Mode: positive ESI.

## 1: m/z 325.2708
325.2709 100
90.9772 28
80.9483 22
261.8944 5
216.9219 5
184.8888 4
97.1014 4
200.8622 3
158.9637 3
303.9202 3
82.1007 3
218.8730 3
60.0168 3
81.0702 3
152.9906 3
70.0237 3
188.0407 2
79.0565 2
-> Ion formula C18H38NaO3+; adduct and structure open. This ion alone may not settle the call. Eluted at 396 s.

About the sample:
Organism or sample type: Homo sapiens
MS platform: Q Exactive
Run details: material: blood plasma
Study: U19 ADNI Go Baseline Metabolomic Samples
